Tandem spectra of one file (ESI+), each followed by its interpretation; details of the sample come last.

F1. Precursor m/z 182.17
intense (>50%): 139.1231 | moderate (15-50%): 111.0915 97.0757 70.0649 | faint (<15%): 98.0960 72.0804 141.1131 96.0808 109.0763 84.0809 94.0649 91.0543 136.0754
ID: No annotation. Eluted at 8.0 min.

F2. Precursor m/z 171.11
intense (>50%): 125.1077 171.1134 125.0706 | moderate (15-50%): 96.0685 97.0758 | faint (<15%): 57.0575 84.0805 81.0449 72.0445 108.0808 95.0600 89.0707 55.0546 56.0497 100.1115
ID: By mass alone: 125.0706 C6H9N2O+, 97.0758 C5H9N2+. Eluted at 7.9 min.

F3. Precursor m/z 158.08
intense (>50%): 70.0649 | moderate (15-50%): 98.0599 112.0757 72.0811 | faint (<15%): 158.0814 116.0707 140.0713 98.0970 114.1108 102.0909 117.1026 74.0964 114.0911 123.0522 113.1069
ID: By mass alone: 116.0707 C5H10NO2+, 112.0757 C6H10NO+, 98.0970 C6H12N+, 98.0599 C5H8NO+, 72.0811 C4H10N+, 70.0649 C4H8N+. Often a marker: 70.0649 (proline immonium); isomers are possible. Eluted at 8.1 min.

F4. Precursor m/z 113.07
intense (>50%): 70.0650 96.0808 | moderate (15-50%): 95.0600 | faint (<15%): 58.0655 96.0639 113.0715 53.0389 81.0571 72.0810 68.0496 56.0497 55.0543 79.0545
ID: By mass alone: 95.0600 C5H7N2+, 70.0650 C4H8N+, 58.0655 C3H8N+, 53.0389 C4H5+. Often a marker: 70.0650 (proline immonium); isomers are possible. Eluted at 8.1 min.

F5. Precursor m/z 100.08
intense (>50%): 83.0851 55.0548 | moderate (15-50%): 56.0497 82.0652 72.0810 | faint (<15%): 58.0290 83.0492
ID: No annotation. Eluted at 8.1 min.

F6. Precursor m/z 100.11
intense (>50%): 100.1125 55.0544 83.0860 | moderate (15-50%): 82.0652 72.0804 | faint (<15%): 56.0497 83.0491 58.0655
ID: By mass alone: 72.0804 C4H10N+. Eluted at 8.0 min.

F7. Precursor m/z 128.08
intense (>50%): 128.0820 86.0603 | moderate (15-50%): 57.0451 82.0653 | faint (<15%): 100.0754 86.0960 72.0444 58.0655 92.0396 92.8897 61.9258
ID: By mass alone: 100.0754 C5H10NO+, 82.0653 C5H8N+, 72.0444 C3H6NO+, 58.0655 C3H8N+. Eluted at 7.9 min.

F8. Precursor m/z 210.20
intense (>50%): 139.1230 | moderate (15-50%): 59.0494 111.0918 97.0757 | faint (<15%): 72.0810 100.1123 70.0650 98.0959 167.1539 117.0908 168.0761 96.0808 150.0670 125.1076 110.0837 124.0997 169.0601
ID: No confident match or formula. Eluted at 8.0 min.

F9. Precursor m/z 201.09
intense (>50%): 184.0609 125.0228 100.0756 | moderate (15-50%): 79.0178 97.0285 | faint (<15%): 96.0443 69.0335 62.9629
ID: By mass alone: 97.0285 C5H5O2+, 79.0178 C5H3O+. Eluted at 8.1 min.

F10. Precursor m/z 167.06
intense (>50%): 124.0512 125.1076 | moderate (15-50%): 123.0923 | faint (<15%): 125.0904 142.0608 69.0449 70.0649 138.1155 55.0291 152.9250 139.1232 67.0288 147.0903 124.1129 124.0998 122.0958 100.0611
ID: Unassigned. Eluted at 8.0 min.

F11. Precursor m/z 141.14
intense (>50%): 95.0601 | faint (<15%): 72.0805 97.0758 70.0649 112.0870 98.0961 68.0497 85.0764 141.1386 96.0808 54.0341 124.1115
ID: By mass alone: 98.0961 C6H12N+, 97.0758 C5H9N2+, 72.0805 C4H10N+, 70.0649 C4H8N+, 68.0497 C4H6N+. Eluted at 8.0 min.

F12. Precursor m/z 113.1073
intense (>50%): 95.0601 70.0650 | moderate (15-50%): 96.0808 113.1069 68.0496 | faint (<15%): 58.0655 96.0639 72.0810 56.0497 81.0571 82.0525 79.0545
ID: By mass alone: 96.0808 C6H10N+, 70.0650 C4H8N+, 68.0496 C4H6N+, 58.0655 C3H8N+. Often a marker: 70.0650 (proline immonium); isomers are possible. Eluted at 7.9 min.

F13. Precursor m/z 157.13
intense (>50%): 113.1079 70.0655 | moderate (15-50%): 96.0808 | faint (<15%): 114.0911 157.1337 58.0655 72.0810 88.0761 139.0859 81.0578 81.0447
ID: No annotation. Eluted at 8.0 min.

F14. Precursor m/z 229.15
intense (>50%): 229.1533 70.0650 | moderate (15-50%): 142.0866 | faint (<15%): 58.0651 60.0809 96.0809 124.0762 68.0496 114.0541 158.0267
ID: By mass alone: 96.0809 C6H10N+, 70.0650 C4H8N+, 60.0809 C3H10N+, 58.0651 C3H8N+. Often a marker: 70.0650 (proline immonium); isomers are possible. Eluted at 8.1 min.

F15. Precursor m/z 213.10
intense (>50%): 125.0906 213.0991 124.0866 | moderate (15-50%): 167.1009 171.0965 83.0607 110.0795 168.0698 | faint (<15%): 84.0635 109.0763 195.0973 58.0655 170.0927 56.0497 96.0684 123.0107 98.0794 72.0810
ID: By mass alone: 170.0927 C7H12N3O2+, 109.0763 C6H9N2+, 83.0607 C4H7N2+, 58.0655 C3H8N+, 56.0497 C3H6N+. Eluted at 8.0 min.

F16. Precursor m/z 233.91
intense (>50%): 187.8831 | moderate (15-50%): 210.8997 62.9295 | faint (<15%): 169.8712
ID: Reads as inorganic or metal-containing ion. Eluted at 7.9 min.

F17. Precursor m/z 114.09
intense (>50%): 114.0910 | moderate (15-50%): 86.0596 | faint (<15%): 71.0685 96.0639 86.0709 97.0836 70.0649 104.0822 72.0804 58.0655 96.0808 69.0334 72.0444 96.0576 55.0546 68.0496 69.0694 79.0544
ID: By mass alone: 96.0808 C6H10N+, 86.0709 C3H8N3+, 86.0596 C4H8NO+, 72.0804 C4H10N+, 72.0444 C3H6NO+, 70.0649 C4H8N+, 69.0694 C5H9+, 69.0334 C4H5O+, 68.0496 C4H6N+, 58.0655 C3H8N+, 55.0546 C4H7+. Often a marker: 70.0649 (proline immonium); isomers are possible. Eluted at 8.0 min.

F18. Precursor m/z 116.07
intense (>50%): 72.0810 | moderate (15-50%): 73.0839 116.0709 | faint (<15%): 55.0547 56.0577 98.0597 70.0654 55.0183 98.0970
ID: By mass alone: 98.0597 C5H8NO+, 72.0810 C4H10N+, 70.0654 C4H8N+, 55.0547 C4H7+. Eluted at 8.1 min.

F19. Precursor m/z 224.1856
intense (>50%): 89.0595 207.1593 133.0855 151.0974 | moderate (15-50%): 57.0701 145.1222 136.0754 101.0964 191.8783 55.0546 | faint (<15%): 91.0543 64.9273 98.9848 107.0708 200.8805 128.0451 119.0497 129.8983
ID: By mass alone: 151.0974 C7H11N4+, 107.0708 C4H11O3+. Eluted at 8.0 min.

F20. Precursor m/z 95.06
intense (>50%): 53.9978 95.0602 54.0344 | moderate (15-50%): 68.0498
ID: By mass alone: 68.0498 C4H6N+, 54.0344 C3H4N+. Eluted at 7.9 min.

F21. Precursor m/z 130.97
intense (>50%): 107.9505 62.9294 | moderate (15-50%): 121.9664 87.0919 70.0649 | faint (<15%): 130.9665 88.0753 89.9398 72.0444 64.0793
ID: Reads as inorganic or metal-containing ion. Eluted at 8.0 min.

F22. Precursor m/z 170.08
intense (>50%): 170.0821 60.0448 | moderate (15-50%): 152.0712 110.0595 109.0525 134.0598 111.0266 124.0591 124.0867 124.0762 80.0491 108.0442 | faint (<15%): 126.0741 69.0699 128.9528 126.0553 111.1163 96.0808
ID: By mass alone: 152.0712 C8H10NO2+, 126.0553 C6H8NO2+, 124.0867 C6H10N3+, 124.0762 C7H10NO+, 108.0442 C6H6NO+, 96.0808 C6H10N+, 80.0491 C5H6N+, 69.0699 C5H9+, 60.0448 C2H6NO+. Eluted at 8.0 min.

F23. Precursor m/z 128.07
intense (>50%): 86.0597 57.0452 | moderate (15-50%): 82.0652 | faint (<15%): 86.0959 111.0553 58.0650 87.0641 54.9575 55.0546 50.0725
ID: By mass alone: 86.0597 C4H8NO+, 82.0652 C5H8N+, 57.0452 C2H5N2+. Eluted at 8.0 min.

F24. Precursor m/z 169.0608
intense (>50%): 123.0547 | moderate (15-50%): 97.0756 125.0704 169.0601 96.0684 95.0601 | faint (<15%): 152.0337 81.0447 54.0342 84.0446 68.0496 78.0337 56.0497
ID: By mass alone: 97.0756 C5H9N2+, 95.0601 C5H7N2+, 84.0446 C4H6NO+, 81.0447 C4H5N2+, 54.0342 C3H4N+. Eluted at 8.0 min.

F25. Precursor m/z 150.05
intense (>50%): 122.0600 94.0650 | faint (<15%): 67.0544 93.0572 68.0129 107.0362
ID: Unassigned. Eluted at 8.0 min.

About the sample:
Species: Homo sapiens
Instrument: Q Exactive
Method: pHILIC, Q Exactive, positive mode MS/MS
Clinical group: resistant hypertension patients
Extract: chloroform/methanol/water (1:3:1)
Material: urine
Smoking: NonSmoker
Title: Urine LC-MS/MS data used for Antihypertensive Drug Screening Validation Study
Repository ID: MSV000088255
